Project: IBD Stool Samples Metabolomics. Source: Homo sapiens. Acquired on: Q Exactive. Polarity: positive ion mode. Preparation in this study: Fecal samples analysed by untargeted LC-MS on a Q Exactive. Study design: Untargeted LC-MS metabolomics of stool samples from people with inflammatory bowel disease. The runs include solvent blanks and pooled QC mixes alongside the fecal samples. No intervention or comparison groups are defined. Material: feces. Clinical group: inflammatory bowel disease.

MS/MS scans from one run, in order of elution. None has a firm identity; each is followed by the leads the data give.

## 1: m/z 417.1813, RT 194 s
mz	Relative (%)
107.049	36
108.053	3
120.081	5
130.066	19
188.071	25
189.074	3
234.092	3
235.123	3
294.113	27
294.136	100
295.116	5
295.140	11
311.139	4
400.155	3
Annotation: Tentative composition C25H25N2O4+. Confidence 0.68.
Annotated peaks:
- 311.139 = C18H19N2O3+ loss of C7H6O
- 294.136 = C18H18N2O2+•
- 294.113 = C18H16NO3+ loss of C7H9NO
- 188.071 = C11H10NO2+
- 130.066 = C9H8N+
- 120.081 = C8H10N+
- 107.049 = C7H7O+

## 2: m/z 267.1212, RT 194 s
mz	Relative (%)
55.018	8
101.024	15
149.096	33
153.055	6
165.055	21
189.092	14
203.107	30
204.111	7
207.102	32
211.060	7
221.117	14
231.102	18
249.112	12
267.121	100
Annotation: Low-mass fragments fit 153.055 C8H9O3+, 149.096 C10H13O+, 101.024 C4H5O3+, 55.018 C3H3O+. Formula: undetermined. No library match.

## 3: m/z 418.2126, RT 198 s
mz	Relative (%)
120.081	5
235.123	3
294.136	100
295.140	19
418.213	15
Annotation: Candidate ion formulas, none certain: C25H28N3O3+ (75% of fragment height). Top candidate: [M+H]+ of C25H27N3O3. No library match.

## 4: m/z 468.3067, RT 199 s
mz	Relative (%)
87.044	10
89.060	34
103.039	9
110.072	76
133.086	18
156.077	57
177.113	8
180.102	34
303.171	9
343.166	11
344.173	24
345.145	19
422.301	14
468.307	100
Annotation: The ion is C24H42N3O6+. This scan alone may not settle the call. Confidence 0.95.
Annotated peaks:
- 468.307 = precursor
- 422.301 = C23H40N3O4+ loss of CH2O2
- 180.102 = C10H14NO2+
- 156.077 = C6H10N3O2+
- 110.072 = C5H8N3+
- 103.039 = C4H7O3+
- 87.044 = C4H7O2+
Candidates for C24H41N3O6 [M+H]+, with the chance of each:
- O=C(O)CCCCCCCCCCCCCCCC(O)C(=O)NC(Cc1cnc[nH]1)C(=O)O (in silico), p=9%
- CCCCCCCCC1OOC(CCCCCCCC(=O)NC(Cc2cnc[nH]2)C(=O)O)O1 (in silico), p=4%
- not listed, p=87%

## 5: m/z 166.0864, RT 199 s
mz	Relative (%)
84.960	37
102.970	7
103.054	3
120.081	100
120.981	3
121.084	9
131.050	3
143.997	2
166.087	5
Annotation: [M+H]+ of C9H11NO2, probably Phenylalanine, NC(Cc1ccccc1)C(=O)O. Confidence 0.83.
Annotated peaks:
- 166.087 = precursor
- 120.081 = C8H10N+ phenylalanine immonium
Candidates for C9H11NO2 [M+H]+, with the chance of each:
- Phenylalanine, NC(Cc1ccccc1)C(=O)O, p=83%
- not listed, p=17%

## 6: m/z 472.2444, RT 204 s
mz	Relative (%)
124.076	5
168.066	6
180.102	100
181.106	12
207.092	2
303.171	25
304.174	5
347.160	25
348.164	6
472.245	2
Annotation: Tentative composition C25H34N3O6+. This scan alone may not settle the call. Confidence 0.78.
Annotated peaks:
- 472.245 = precursor
- 347.160 = C18H23N2O5+ loss of C7H11NO
- 303.171 = C17H23N2O3+ loss of C8H11NO3
- 180.102 = C10H14NO2+
- 168.066 = C8H10NO3+
- 124.076 = C7H10NO+

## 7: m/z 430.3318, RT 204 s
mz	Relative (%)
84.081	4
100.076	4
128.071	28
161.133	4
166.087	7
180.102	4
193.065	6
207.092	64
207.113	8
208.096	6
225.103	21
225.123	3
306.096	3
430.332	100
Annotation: The ion is C27H44NO3+. This scan alone may not settle the call.

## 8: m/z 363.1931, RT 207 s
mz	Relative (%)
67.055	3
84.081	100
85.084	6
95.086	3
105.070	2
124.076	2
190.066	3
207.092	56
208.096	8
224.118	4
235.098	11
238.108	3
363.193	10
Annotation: Low-mass fragments fit 84.081 C5H10N+. Formula: undetermined. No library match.

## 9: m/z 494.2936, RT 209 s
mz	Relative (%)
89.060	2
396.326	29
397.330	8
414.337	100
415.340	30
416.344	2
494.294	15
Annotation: Ion C27H44NO5S+, likely [M+H]+ of C27H43NO5S; structure open. Confidence 0.81.
Annotated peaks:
- 494.294 = precursor
- 414.337 = C27H44NO2+ loss of SO3
- 396.326 = C27H42NO+ loss of H2O4S

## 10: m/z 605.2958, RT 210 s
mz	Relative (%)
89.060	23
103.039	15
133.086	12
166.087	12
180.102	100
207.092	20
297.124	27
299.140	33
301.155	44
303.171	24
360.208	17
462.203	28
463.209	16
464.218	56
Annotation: Ion C33H41N4O7+, likely [M+H]+ of C33H40N4O7; structure open. Class: Tetrapyrroles and derivatives. Confidence 0.86.
Annotated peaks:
- 464.218 = C26H30N3O5+ loss of C7H11NO2
- 462.203 = C26H28N3O5+ loss of C7H13NO2
- 360.208 = C23H26N3O+
- 303.171 = C17H23N2O3+
- 301.155 = C17H21N2O3+
- 299.140 = C17H19N2O3+
- 297.124 = C17H17N2O3+
- 207.092 = C14H11N2+
- 180.102 = C10H14NO2+
- 166.087 = C9H12NO2+
- 103.039 = C4H7O3+

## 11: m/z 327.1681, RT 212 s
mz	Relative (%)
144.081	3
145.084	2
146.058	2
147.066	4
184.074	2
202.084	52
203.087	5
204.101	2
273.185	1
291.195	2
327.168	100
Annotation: Ion C17H24N2NaO3+, likely [M+Na]+ of C17H24N2O3; structure open. This scan alone may not settle the call. Confidence 0.74.
Annotated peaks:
- 327.168 = precursor
- 202.084 = C10H13NNaO2+ loss of C7H11NO
- 184.074 = C10H11NNaO+ loss of C7H13NO2
- 144.081 = C10H10N+ loss of C7H14NNaO3

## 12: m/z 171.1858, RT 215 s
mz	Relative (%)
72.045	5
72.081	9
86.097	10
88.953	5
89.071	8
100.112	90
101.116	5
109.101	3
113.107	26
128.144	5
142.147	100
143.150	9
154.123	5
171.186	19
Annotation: Ion C10H23N2+, likely [M+H]+ of C10H22N2; structure open. Confidence 0.87.
Annotated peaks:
- 171.186 = precursor
- 128.144 = C8H18N+ loss of C2H5N
- 113.107 = C6H13N2+ loss of C4H10
- 100.112 = C6H14N+ loss of C4H9N
- 86.097 = C5H12N+ loss of C5H11N
- 72.081 = C4H10N+ loss of C6H13N
Candidates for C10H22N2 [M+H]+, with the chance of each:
- N,N,N',N'-tetraethylethene-1,2-diamine, CCN(C=CN(CC)CC)CC, p=17%
- not listed, p=83%

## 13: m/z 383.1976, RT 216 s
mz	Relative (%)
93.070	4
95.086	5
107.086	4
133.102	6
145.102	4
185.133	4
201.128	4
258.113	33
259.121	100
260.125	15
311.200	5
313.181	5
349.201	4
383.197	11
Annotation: Tentative composition C22H27N2O4+. This scan alone may not settle the call. Confidence 0.66.
Annotated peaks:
- 383.197 = precursor
- 313.181 = C20H25O3+ loss of C2H2N2O
- 259.121 = C15H17NO3+•
- 258.113 = C15H16NO3+ loss of C7H11NO
- 133.102 = C10H13+
- 107.086 = C8H11+
- 95.086 = C7H11+

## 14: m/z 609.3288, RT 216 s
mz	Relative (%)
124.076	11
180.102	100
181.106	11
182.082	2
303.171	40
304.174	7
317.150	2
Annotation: Tentative composition C33H45N4O7+. Class: Tetrapyrroles and derivatives. Confidence 0.87.
Annotated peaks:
- 303.171 = C17H23N2O3+
- 180.102 = C10H14NO2+
- 124.076 = C7H10NO+

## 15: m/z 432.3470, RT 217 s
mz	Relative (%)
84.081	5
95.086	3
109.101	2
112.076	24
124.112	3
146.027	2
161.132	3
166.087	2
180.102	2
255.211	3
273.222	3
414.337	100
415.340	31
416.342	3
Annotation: [M+H]+ of C27H45NO3; a weak lead is CC1CNC2C(C)C3C(CC4C5CCC6CC(O)CCC6(C)C5CCC43C)OC2(O)C1 or something close to it. Class: Steroids and steroid derivatives. Confidence 0.51.
Annotated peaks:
- 414.337 = C27H44NO2+ loss of H2O
- 112.076 = C6H10NO+
- 84.081 = C5H10N+
Candidates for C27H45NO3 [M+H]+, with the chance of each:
- CC1CNC2C(C)C3C(CC4C5CCC6CC(O)CCC6(C)C5CCC43C)OC2(O)C1, p=35%
- CC1CNC2(CC1O)OC1CC3C4CCC5CC(O)CCC5(C)C4CCC3(C)C1C2C, p=6%
- Peimine, CC1CCC2N(C1)CC1C3CC4C(CC(O)C5CC(O)CCC54C)C3CCC1C2(C)O, p=3%
- not listed, p=56%

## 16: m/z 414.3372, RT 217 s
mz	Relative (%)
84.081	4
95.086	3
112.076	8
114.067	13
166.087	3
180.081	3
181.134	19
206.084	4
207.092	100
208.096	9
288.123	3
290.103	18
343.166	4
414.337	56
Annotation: The ion is C27H44NO2+. This scan alone may not settle the call. Much of the strong signal is not assigned to this ion.

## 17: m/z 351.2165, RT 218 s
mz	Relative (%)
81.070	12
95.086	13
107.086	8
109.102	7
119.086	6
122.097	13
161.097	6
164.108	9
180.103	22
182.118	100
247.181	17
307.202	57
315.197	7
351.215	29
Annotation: The ion is C20H31O5+. This scan alone may not settle the call. Much of the strong signal is not assigned to this ion.

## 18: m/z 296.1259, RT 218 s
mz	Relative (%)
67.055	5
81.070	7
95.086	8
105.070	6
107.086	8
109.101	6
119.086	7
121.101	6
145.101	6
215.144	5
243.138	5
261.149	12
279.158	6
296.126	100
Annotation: Low-mass fragments fit 145.101 C11H13+, 121.101 C9H13+, 119.086 C9H11+, 109.101 C8H13+, 107.086 C8H11+, 105.070 C8H9+, 95.086 C7H11+, 81.070 C6H9+, 67.055 C5H7+. Formula: undetermined. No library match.

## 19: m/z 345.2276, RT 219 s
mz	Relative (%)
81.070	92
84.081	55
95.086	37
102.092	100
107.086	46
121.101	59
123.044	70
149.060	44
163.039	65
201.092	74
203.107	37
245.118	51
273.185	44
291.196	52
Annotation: Mass differences fit 3 H2O to 291.196. Low-mass fragments fit 123.044 C7H7O2+, 121.101 C9H13+, 107.086 C8H11+, 102.092 C5H12NO+, 95.086 C7H11+, 84.081 C5H10N+, 81.070 C6H9+. Formula: undetermined. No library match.

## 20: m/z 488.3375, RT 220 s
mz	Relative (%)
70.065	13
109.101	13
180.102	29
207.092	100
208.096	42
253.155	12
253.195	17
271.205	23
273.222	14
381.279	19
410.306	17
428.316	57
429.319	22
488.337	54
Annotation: Tentative composition C29H46NO5+. Confidence 0.76.
Annotated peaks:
- 488.337 = precursor
- 428.316 = C27H42NO3+ loss of C2H4O2
- 410.306 = C27H40NO2+ loss of C2H6O3
- 381.279 = C26H37O2+ loss of C3H9NO3
- 273.222 = C19H29O+
- 271.205 = C19H27O+
- 253.195 = C19H25+
- 180.102 = C10H14NO2+
- 109.101 = C8H13+
- 70.065 = C4H8N+
Candidates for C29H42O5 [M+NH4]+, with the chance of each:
- CC(=O)OC1CCC2(C)C(=CCC3C2CCC2(C)C3CC3OC4(CC(C)CO4)C(=O)C(C)C32)C1, p=7%
- CC(=O)OC1CC2C(CCC3CC=CCC32C)C2CC3OC4(OCC(C)CC4=O)C(C)C3C12C, p=3%
- not listed, p=90%

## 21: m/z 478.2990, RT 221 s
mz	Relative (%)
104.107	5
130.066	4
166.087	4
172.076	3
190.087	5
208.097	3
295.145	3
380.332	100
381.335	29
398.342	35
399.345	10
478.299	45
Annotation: Tentative composition C27H44NO4S+. Class: Steroids and steroid derivatives. Confidence 0.63.
Annotated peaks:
- 478.299 = precursor
- 398.342 = C27H44NO+ loss of SO3
- 380.332 = C27H42N+ loss of H2O4S
- 190.087 = C11H12NO2+
- 166.087 = C9H12NO2+
- 104.107 = C5H14NO+

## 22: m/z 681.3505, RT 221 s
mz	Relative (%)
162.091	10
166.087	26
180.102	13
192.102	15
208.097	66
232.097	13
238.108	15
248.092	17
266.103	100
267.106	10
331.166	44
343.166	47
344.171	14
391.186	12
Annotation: Candidate ion formulas, none certain: C36H49N4O9+ (100% of fragment height). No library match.

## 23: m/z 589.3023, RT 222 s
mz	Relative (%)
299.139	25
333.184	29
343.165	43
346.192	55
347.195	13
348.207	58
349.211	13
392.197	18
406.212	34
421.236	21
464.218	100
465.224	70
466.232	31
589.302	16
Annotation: Ion C33H41N4O6+, likely [M+H]+ of C33H40N4O6; structure open. Class: Tetrapyrroles and derivatives. Confidence 0.85.
Annotated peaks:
- 589.302 = precursor
- 464.218 = C26H30N3O5+ loss of C7H11NO
- 421.236 = C25H31N3O3+•
- 406.212 = C24H28N3O3+ loss of C9H13NO3
- 392.197 = C23H26N3O3+ loss of C10H15NO3
- 348.207 = C22H26N3O+
- 346.192 = C22H24N3O+
- 343.165 = C19H23N2O4+
- 333.184 = C21H23N3O+•
- 299.139 = C17H19N2O3+
Candidates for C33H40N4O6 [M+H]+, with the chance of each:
- CC=C1C(=CC2=NC(=Cc3[nH]c(CC4NC(=O)C(CC)=C4C)c(C)c3CCC(=O)O)C(CCC(=O)O)=C2C)NC(=O)C1C (in silico), p=13%
- not listed, p=87%

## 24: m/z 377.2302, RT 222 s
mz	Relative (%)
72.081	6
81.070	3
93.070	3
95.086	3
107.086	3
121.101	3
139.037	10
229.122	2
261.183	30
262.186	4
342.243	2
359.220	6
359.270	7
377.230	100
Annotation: Tentative composition C20H34NaO5+. This scan alone may not settle the call. Confidence 0.89.
Annotated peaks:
- 377.230 = precursor
- 359.220 = C20H32NaO4+ loss of H2O
- 261.183 = C15H26NaO2+ loss of C5H8O3
- 139.037 = C5H8NaO3+
- 121.101 = C9H13+
- 107.086 = C8H11+
- 95.086 = C7H11+
- 93.070 = C7H9+
- 81.070 = C6H9+
Candidates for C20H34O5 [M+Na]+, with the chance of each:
- dinoprost, CCCCCC(O)C=CC1C(O)CC(O)C1CC=CCCCC(=O)O, p=9%
- COC(=O)C(C)C1CCC(C)(CCC2=C(CO)CCCC2(C)C)OO1, p=3%
- not listed, p=88%

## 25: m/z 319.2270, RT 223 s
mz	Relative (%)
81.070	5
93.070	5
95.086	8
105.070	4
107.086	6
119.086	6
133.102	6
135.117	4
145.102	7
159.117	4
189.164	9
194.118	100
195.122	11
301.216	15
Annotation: The ion is C20H31O3+. Much of the strong signal is not assigned to this ion.

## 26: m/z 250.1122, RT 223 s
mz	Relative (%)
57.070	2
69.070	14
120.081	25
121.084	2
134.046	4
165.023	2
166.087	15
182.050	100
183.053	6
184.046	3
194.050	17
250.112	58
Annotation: Tentatively N-(3-methylbut-2-enyl)-2-methylsulfanyl-7H-purin-6-amine, CSc1nc(NCC=C(C)C)c2[nH]cnc2n1 (C11H15N5S, [M+H]+). Confidence 0.59.
Annotated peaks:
- 250.112 = precursor
- 194.050 = C7H8N5S+ loss of C4H8
- 182.050 = C6H8N5S+ loss of C5H8
- 120.081 = C8H10N+ loss of C3H6N4S
- 69.070 = C5H9+ loss of C6H7N5S
Candidates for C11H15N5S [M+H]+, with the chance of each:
- N-(3-methylbut-2-enyl)-2-methylsulfanyl-7H-purin-6-amine, CSc1nc(NCC=C(C)C)c2[nH]cnc2n1, p=59%
- not listed, p=41%

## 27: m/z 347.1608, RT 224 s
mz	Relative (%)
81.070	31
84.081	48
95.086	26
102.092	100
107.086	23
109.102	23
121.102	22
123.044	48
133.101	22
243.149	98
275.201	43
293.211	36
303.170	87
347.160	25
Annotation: Tentative composition C18H23N2O5+. Confidence 0.53.
Annotated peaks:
- 347.160 = precursor
- 303.170 = C17H23N2O3+ loss of CO2
- 243.149 = C15H19N2O+ loss of C3H4O4
- 133.101 = C10H13+
- 123.044 = C7H7O2+
- 121.102 = C9H13+
- 109.102 = C8H13+
- 107.086 = C8H11+
- 102.092 = C5H12NO+
- 95.086 = C7H11+
- 84.081 = C5H10N+
- 81.070 = C6H9+

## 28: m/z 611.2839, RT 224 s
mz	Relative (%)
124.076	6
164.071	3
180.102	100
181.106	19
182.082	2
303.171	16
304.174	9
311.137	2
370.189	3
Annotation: Ion C33H40N4NaO6+, likely [M+Na]+ of C33H40N4O6; structure open. Class: Tetrapyrroles and derivatives. Confidence 0.79.
Annotated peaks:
- 304.174 = C12H27NNaO6+
- 303.171 = C17H23N2O3+
- 180.102 = C10H14NO2+
- 124.076 = C7H10NO+
Candidates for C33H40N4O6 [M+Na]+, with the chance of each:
- C=CC1=C(C)C(Cc2[nH]c(Cc3[nH]c(CC4NC(=O)C(C)=C4C=C)c(C)c3CCC(=O)O)c(CCC(=O)O)c2C)NC1=O, p=23%
- not listed, p=77%

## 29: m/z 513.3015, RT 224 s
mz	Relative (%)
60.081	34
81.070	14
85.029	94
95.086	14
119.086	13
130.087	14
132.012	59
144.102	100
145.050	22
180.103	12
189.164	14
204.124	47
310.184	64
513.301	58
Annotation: Low-mass fragments fit 145.050 C6H9O4+, 144.102 C7H14NO2+, 130.087 C6H12NO2+, 119.086 C9H11+, 95.086 C7H11+, 85.029 C4H5O2+, 81.070 C6H9+, 60.081 C3H10N+. Formula: undetermined. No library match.
